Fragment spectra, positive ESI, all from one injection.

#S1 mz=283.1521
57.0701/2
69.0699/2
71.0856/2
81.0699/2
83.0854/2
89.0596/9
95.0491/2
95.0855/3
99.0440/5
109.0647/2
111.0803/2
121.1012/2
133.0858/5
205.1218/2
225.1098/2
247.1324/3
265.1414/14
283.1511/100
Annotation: Neutral losses: H2O to 265.1414. Small ions: 133.0858 C6H13O3+, 121.1012 C9H13+, 111.0803 C7H11O+, 109.0647 C7H9O+, 99.0440 C5H7O2+, 95.0855 C7H11+, 95.0491 C6H7O+, 89.0596 C4H9O2+, 83.0854 C6H11+, 81.0699 C6H9+, 71.0856 C5H11+, 69.0699 C5H9+, 57.0701 C4H9+. Commonly read as 133.0858 (polyethylene glycol unit), 89.0596 (polyethylene glycol unit), though other structures fit. Tentative formulas, best first: C13H24NaO5+ (95% of fragment height). Eluted at 141 s.

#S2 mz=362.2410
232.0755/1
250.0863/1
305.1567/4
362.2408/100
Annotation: The ion is C18H33N3NaO3+. This ion alone may not settle the call. Eluted at 144 s.

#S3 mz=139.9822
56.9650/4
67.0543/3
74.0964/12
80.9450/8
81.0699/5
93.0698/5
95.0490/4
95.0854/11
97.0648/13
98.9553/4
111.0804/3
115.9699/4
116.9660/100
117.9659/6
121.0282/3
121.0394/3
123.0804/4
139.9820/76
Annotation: Unassigned. Eluted at 132 s.

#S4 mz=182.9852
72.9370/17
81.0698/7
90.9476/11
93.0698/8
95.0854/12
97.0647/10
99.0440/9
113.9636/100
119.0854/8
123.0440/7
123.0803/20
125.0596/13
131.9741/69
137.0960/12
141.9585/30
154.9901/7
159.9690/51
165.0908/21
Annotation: Probably not a sample metabolite as such: iron adduct ion, FeC5H7N2O2+. A better scan would help confirm this. Estimated probability 0.92. Eluted at 143 s.

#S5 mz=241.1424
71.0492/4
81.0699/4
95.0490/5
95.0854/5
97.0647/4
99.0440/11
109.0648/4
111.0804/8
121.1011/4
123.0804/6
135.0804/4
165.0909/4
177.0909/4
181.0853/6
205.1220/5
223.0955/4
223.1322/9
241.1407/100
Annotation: Neutral losses: H2O to 223.1322, 2 H2O to 205.1220, C6H10O4 to 95.0854. Tentative formulas, best first: C13H21O4+ (91% of fragment height). If right, neutral C13H20O4, [M+H]+. Under C13H21O4+: main product ions: 223.1322 C13H19O3+, 205.1220 C13H17O2+, 181.0853 C10H13O3+, 177.0909 C11H13O2+, 165.0909 C10H13O2+, 135.0804 C9H11O+, 123.0804 C8H11O+, 121.1011 C9H13+, 111.0804 C7H11O+, 109.0648 C7H9O+, 99.0440 C5H7O2+, 97.0647 C6H9O+, 95.0854 C7H11+, 95.0490 C6H7O+, 81.0699 C6H9+, 71.0492 C4H7O+. Eluted at 133 s.

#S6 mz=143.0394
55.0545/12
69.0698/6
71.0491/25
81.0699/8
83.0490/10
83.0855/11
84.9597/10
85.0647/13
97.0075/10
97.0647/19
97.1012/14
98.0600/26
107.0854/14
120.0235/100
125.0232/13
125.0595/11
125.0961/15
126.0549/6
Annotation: Small ions: 98.0600 C5H8NO+, 97.0647 C6H9O+, 83.0490 C5H7O+, 81.0699 C6H9+, 71.0491 C4H7O+, 69.0698 C5H9+. Eluted at 139 s.

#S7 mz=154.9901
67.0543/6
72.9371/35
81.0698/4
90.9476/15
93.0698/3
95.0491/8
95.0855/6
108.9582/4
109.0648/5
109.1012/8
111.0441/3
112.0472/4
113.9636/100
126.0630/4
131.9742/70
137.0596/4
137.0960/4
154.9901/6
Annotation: Reads as inorganic or metal-containing ion. Estimated probability 0.80. Eluted at 130 s.

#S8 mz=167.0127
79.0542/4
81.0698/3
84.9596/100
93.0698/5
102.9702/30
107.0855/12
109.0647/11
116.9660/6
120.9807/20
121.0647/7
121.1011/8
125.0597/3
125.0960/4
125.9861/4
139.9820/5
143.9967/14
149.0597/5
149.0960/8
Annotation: Reads as inorganic or metal-containing ion. Estimated probability 0.80. Eluted at 129 s.

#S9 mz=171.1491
55.0545/4 "C4H7+"
72.0444/28 "C3H6NO+ (loss of C6H13N)"
79.0542/5 "C6H7+ (loss of C3H12N2O)"
83.0854/11 "C6H11+ (loss of C3H8N2O)"
89.0709/58 "C3H9N2O+ (loss of C6H10)"
93.0698/9 "C7H9+ (loss of C2H10N2O)"
97.0076/7
107.0855/14 "C8H11+ (loss of CH8N2O)"
111.0803/6 "C7H11O+ (loss of C2H8N2)"
125.0960/11 "C8H13O+ (loss of CH6N2)"
125.9609/5
130.0079/6
130.9663/9
135.0804/6
148.0183/17
148.9769/32
153.0909/13
171.1490/100 "C9H19N2O+ (precursor)"
Annotation: [M+H]+ of C9H18N2O; a weak lead is 3-Cyclohexyl-1,1-dimethylurea, CN(C)C(=O)NC1CCCCC1 or something close to it. Estimated probability 0.57. Eluted at 125 s.
Structure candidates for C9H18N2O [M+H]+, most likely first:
48% 3-Cyclohexyl-1,1-dimethylurea, CN(C)C(=O)NC1CCCCC1
52% other

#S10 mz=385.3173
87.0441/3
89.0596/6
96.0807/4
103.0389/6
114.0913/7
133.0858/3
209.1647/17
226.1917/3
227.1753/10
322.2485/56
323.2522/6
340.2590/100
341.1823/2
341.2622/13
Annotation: Neutral losses: C2H7N to 340.2590. Small ions: 114.0913 C6H12NO+, 103.0389 C4H7O3+, 89.0596 C4H9O2+. Tentative formulas, best first: C20H41N4O3+ (80% of fragment height). Eluted at 132 s.

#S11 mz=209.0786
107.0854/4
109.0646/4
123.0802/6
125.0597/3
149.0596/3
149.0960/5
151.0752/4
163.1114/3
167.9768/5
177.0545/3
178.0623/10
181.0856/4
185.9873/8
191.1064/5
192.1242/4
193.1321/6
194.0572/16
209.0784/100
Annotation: The ion is C9H14NaO4+. This ion alone may not settle the call. Eluted at 129 s.

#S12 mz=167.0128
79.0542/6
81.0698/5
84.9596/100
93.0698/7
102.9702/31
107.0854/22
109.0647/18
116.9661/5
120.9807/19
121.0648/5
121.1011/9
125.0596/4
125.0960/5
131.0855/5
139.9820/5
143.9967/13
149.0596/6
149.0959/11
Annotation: Probably not a sample metabolite as such: calcium adduct ion, CaC5H7N2O2+. Estimated probability 0.54. Eluted at 139 s.

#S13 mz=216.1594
57.0337/9 "C3H5O+"
69.0699/33 "C5H9+"
86.0600/23 "C4H8NO+"
87.0440/16 "C4H7O2+"
95.0855/12 "C7H11+"
97.0648/20 "C6H9O+"
99.0440/10 "C5H7O2+"
115.0751/10 "C6H11O2+"
125.0596/10
130.1227/10 "C7H16NO+ (loss of C4H6O2)"
139.0753/10 "C8H11O2+ (loss of C3H11NO)"
143.0702/100 "C7H11O3+ (loss of C4H11N)"
161.0808/30
163.0749/8
181.0855/56
198.1487/75 "C11H20NO2+ (loss of H2O)"
199.0957/27
216.1591/34 "C11H22NO3+ (precursor)"
Annotation: C11H22NO3+; most likely C11H21NO3 as [M+H]+. No structure assigned. Estimated probability 0.86. Eluted at 123 s.

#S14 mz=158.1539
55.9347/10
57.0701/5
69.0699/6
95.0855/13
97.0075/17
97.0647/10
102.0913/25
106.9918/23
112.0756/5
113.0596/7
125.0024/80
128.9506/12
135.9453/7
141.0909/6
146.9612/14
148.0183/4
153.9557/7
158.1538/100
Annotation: Tentative composition C9H20NO+. Much of the strong signal is not assigned to this ion. Eluted at 131 s.

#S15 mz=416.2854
86.0962/5
87.0440/6 "C4H7O2+"
89.0596/100 "C4H9O2+"
90.0631/3
103.0388/3
107.0703/4 "C4H11O3+"
131.0704/3
133.0858/79 "C6H13O3+"
134.0892/3
177.1120/32 "C8H17O4+"
185.0803/4 "C9H13O4+"
221.1376/4 "C10H21O5+"
239.1486/4
283.1752/5 "C12H27O7+"
327.2021/5 "C14H31O8+ (loss of C4H11NO)"
371.2270/69 "C16H35O9+ (loss of C2H7N)"
372.2298/8
416.2846/23 "C18H42NO9+ (precursor)"
Annotation: C18H42NO9+; most likely C18H38O9 as [M+NH4]+. No structure assigned. Class: Organooxygen compounds. Estimated probability 0.84. Eluted at 135 s.
Structure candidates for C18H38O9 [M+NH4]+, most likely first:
41% 3,6,9,12,15,18,21,24-octaoxahexacosan-1-ol, CCOCCOCCOCCOCCOCCOCCOCCOCCO
59% other

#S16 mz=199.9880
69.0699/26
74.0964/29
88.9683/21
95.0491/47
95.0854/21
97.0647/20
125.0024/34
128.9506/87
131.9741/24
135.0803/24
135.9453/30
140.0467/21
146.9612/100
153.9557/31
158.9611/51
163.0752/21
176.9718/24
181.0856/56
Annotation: Probably not a sample metabolite as such: iron adduct ion, FeC5H8N2O3+. Estimated probability 0.94. Eluted at 129 s.

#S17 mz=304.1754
69.0336/4
70.0652/4
87.0440/3
99.0440/2
101.0597/3
113.0596/100 "C6H9O2+"
114.0549/4
114.0631/3
115.0386/2
118.0498/12
125.0597/2
129.0544/2
137.0597/8 "C8H9O2+"
139.0390/3
251.1273/3
267.1345/5
285.1473/3
304.1790/3
Annotation: Tentatively C=C(C)C(=O)OCCOCCOCCOC(=O)C(=C)C (C14H22O6, [M+NH4]+). Estimated probability 0.63. Eluted at 142 s.
Structure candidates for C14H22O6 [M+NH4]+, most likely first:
63% C=C(C)C(=O)OCCOCCOCCOC(=O)C(=C)C
3% 9,10-dihydro-(6R,11R,12R,14R)-colletodiol, CC1CC(O)C(O)CCC(=O)OC(C)CC=CC(=O)O1
3% 8-[2-(2-methylprop-2-enoyloxy)ethoxy]-8-oxooctanoic acid, C=C(C)C(=O)OCCOC(=O)CCCCCCC(=O)O
31% other

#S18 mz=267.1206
59.0494/6 "C3H7O+"
73.0284/7 "C3H5O2+"
81.0698/5 "C6H9+"
89.0596/12 "C4H9O2+"
95.0855/7 "C7H11+"
99.0441/8 "C5H7O2+"
123.0804/4 "C8H11O+"
125.0597/7 "C7H9O2+"
133.0860/6 "C6H13O3+"
149.0231/5
153.0543/4 "C8H9O3+"
185.0811/8 "C9H13O4+ (loss of C3H7NaO)"
209.1173/14 "C12H17O3+ (loss of H3NaO2)"
244.8857/8
249.0231/4
249.1101/7 "C12H18NaO4+ (loss of H2O)"
249.1466/7
267.1204/100 "C12H20NaO5+ (precursor)"
Annotation: C12H20NaO5+; most likely C12H20O5 as [M+Na]+. No structure assigned. A better scan would help confirm this. Estimated probability 0.80. Eluted at 130 s.

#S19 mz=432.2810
72.0807/4
87.0440/8 "C4H7O2+"
89.0596/100 "C4H9O2+ (*CCOCCO)"
90.0629/3
107.0703/3
127.0389/5 "C6H7O3+"
131.0702/3
133.0858/69 "C6H13O3+ (*CCOCCOCCO)"
134.0893/3
177.1120/23 "C8H17O4+ (*CCOCCOCCOCCO)"
221.1378/3
283.1752/3
327.2005/3
371.2271/3
415.2533/27 "C18H39O10+ (loss of NH3)"
416.2573/4
Annotation: Likely Nonaethylene glycol, OCCOCCOCCOCCOCCOCCOCCOCCOCCO (C18H38O10, [M+NH4]+). Class: Organooxygen compounds. Estimated probability 0.87. Eluted at 142 s.
Structure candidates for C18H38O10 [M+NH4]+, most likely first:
87% Nonaethylene glycol, OCCOCCOCCOCCOCCOCCOCCOCCOCCO
13% other

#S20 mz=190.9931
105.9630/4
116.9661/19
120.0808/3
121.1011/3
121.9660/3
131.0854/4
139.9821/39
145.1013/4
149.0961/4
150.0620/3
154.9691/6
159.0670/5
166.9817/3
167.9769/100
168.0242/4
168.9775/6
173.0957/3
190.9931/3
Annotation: Reads as inorganic or metal-containing ion. Estimated probability 0.80. Eluted at 127 s.

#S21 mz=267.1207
59.0494/12 "C3H7O+"
81.0699/6 "C6H9+"
89.0597/18 "C4H9O2+"
95.0854/9 "C7H11+"
99.0440/16 "C5H7O2+"
109.0647/8 "C7H9O+"
123.0805/9 "C8H11O+"
125.0596/12 "C7H9O2+"
133.0858/10 "C6H13O3+"
149.0233/10
149.0958/7 "C10H13O+"
189.1272/7
209.1168/21 "C12H17O3+ (loss of H3NaO2)"
231.1004/6
231.1369/7
249.1119/15
249.1483/17
267.1206/100 "C12H20NaO5+ (precursor)"
Annotation: C12H20NaO5+; most likely C12H20O5 as [M+Na]+. No structure assigned. A better scan would help confirm this. Estimated probability 0.74. Eluted at 142 s.

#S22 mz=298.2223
57.0702/28 "C4H9+"
59.0494/57 "C3H7O+"
87.0440/100 "C4H7O2+"
89.0596/80 "C4H9O2+"
95.0855/32 "C7H11+"
103.0754/73 "C5H11O2+"
133.0860/43 "C6H13O3+"
194.0576/56
195.1227/28 "C8H19O5+"
197.0807/43
209.0801/34
223.0963/26
251.0912/39
253.1644/67 "C11H25O6+ (loss of C2H7N)"
263.0915/52
281.1015/28
281.1364/31
293.0262/26
Annotation: C13H32NO6+; most likely C13H28O6 as [M+NH4]+. No structure assigned. Estimated probability 0.90. Eluted at 127 s.

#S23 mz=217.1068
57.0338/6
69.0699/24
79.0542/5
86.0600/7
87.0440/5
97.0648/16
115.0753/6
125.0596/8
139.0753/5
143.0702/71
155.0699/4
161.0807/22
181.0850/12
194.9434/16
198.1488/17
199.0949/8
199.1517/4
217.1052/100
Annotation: Neutral losses: 2 H2O to 181.0850. Tentative formulas, best first: C10H17O5+ (70% of fragment height). If right, neutral C10H16O5, [M+H]+. Under C10H17O5+: fragments: 181.0850 C10H13O3+, 161.0807 C7H13O4+, 155.0699 C8H11O3+, 143.0702 C7H11O3+, 139.0753 C8H11O2+, 125.0596 C7H9O2+, 115.0753 C6H11O2+, 97.0648 C6H9O+, 87.0440 C4H7O2+, 79.0542 C6H7+, 69.0699 C5H9+, 57.0338 C3H5O+. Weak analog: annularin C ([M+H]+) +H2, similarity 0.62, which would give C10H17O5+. Eluted at 126 s.

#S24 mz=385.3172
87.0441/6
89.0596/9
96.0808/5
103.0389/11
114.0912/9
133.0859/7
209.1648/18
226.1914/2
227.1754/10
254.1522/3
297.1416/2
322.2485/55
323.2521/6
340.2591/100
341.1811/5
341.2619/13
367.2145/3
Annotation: Neutral losses: C2H7N to 340.2591. Small ions: 133.0859 C6H13O3+, 114.0912 C6H12NO+, 103.0389 C4H7O3+, 96.0808 C6H10N+, 89.0596 C4H9O2+, 87.0441 C4H7O2+. Tentative formulas, best first: C20H41N4O3+ (76% of fragment height). Eluted at 143 s.

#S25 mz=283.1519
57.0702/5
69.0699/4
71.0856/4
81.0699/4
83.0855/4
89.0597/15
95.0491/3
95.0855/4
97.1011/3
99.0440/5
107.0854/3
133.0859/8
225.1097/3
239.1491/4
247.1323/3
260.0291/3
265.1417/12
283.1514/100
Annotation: Neutral losses: H2O to 265.1417. Small ions: 133.0859 C6H13O3+, 107.0854 C8H11+, 99.0440 C5H7O2+, 97.1011 C7H13+, 95.0855 C7H11+, 89.0597 C4H9O2+, 83.0855 C6H11+, 81.0699 C6H9+, 71.0856 C5H11+, 69.0699 C5H9+, 57.0702 C4H9+. Commonly read as 133.0859 (polyethylene glycol unit), 89.0597 (polyethylene glycol unit), though other structures fit. Tentative formulas, best first: C13H24NaO5+ (83% of fragment height). Eluted at 130 s.

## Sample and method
Instrument: Q Exactive
Method: C18 positive ESI Q Exactive Plus
Run type: pooled QC
Data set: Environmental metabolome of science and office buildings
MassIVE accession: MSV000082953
